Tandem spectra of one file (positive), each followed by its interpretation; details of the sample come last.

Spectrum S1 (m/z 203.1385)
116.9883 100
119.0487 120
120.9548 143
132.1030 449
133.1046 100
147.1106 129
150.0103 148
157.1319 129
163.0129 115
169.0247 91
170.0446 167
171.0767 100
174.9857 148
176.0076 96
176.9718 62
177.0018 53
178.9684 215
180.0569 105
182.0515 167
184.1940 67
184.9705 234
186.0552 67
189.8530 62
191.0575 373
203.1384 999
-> Tentative composition C9H19N2O3+. Some main peaks are unassigned, so the spectrum may be mixed. RT = 64 s

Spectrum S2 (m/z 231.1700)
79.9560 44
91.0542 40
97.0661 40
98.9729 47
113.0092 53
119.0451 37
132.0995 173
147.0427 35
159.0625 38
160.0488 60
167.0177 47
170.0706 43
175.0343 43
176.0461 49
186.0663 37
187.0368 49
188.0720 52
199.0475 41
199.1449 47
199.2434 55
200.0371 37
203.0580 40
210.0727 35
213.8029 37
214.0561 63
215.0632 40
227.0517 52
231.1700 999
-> Tentative composition C11H23N2O3+. This scan alone may not settle the call. RT = 93 s

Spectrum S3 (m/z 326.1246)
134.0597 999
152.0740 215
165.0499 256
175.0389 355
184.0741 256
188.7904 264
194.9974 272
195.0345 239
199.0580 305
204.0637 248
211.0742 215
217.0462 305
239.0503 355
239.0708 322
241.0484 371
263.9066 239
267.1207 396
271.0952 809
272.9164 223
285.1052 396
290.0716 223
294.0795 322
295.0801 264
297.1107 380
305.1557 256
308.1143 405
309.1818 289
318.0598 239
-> Losses from the precursor: H2O to 308.1143, CH5N to 295.0801. RT = 130 s

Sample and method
Organism: Citrus sinensis
MS platform: maXis 4G
Preparation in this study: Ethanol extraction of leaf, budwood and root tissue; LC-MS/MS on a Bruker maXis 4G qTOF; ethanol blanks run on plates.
Health: Sick
Material: Roots
Strain: Valencia scion
Genotype: rootstock Swingle
Extract: ethanol
Setting: orchard grove
Disease rating: 5
Study: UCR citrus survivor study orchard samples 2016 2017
